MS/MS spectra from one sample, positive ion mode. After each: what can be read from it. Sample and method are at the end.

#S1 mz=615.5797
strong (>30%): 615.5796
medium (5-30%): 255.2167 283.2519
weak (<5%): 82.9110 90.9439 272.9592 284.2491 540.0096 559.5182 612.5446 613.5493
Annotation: Tentative composition C38H76N2NaO2+. A better scan would help confirm this. Retention 8.8 min.

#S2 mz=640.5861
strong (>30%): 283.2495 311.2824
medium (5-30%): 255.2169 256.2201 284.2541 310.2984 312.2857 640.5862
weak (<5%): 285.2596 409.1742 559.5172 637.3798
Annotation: Tentative composition C39H78NO5+. Retention 8.8 min.

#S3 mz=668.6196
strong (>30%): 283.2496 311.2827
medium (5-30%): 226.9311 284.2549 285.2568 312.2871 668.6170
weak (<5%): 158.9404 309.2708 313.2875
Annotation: Formula candidates: C41H82NO5+ (55% of fragment height). Top candidate: [M+NH4]+ of C41H78O5. Retention 8.9 min.

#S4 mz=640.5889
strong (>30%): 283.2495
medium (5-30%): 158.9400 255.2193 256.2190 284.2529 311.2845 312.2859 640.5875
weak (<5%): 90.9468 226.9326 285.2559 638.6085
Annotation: Tentative composition C39H78NO5+. Retention 8.9 min.

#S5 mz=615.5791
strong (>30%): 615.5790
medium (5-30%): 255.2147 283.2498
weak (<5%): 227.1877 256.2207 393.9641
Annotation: Tentative composition C38H76N2NaO2+. A better scan would help confirm this. Retention 8.9 min.

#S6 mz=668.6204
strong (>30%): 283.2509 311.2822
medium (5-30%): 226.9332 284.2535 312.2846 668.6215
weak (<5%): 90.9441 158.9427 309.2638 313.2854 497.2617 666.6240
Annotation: Tentative composition C41H82NO5+. This spectrum alone may not be enough to confirm it. (p = 0.57). Retention 8.9 min.

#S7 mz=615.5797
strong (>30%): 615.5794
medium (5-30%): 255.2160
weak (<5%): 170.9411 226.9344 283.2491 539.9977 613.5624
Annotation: Tentative composition C38H76N2NaO2+. A better scan would help confirm this. Retention 8.9 min.

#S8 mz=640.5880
strong (>30%): 255.2174 283.2500
medium (5-30%): 226.9326 256.2199 284.2532 310.2983 311.2858 312.2878 327.3241 640.5939 [C39H78NO5+ precursor]
weak (<5%): 107.9363 158.9399 196.9737 309.3149 [C21H41O+]
Annotation: Tentative composition C39H78NO5+. (p = 0.69). Retention 8.9 min.

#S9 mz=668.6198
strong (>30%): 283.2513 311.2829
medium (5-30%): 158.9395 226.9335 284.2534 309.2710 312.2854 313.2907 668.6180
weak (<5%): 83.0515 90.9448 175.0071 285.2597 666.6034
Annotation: Tentative composition C41H82NO5+. This spectrum alone may not be enough to confirm it. (p = 0.72). Retention 9.0 min.

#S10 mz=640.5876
strong (>30%): 255.2163 283.2502 284.2504 [C21H32+•] 311.2849
medium (5-30%): 256.2184 310.2983 327.3271 640.5910 [C39H78NO5+ precursor]
weak (<5%): 158.9401 285.2555 309.3069 312.2839
Annotation: Tentative composition C39H78NO5+. (p = 0.69). Retention 9.0 min.

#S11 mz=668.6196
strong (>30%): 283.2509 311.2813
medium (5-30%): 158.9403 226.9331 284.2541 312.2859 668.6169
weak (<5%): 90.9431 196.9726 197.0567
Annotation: Formula candidates: C41H82NO5+ (49% of fragment height). Top candidate: [M+NH4]+ of C41H78O5. Retention 9.0 min.

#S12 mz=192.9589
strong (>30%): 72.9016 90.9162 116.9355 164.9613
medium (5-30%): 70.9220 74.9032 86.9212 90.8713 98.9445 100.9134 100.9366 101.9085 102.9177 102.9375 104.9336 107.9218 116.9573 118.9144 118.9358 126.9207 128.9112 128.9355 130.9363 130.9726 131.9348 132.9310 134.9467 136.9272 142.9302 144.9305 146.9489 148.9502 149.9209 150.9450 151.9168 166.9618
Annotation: Reads as inorganic or metal-containing ion. (p = 0.80). Retention 9.4 min.

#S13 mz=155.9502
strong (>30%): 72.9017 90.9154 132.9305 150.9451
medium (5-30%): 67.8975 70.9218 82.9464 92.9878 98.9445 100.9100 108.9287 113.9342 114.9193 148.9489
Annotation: Reads as inorganic or metal-containing ion. (p = 0.80). Retention 9.4 min.

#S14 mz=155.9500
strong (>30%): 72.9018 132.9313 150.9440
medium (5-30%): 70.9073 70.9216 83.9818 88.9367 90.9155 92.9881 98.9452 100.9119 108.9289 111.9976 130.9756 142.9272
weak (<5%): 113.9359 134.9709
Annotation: Reads as inorganic or metal-containing ion. (p = 0.80). Retention 9.5 min.

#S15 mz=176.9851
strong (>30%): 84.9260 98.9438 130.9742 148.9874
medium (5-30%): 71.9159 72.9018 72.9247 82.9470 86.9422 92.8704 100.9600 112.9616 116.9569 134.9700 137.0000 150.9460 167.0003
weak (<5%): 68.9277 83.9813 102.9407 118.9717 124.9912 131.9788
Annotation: Reads as inorganic or metal-containing ion. (p = 0.80). Retention 9.5 min.

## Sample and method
Sample origin: Staphylococcus sp.
MS platform: impact HD
Study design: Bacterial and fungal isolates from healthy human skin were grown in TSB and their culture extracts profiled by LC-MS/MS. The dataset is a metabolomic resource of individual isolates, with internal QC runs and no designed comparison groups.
Medium: TSB
Setting: human skin isolate
Material: culture extract of skin isolate
Extract: SPE HLB, 100% MeOH elution
Project: Human Skin Microbiome Isolates
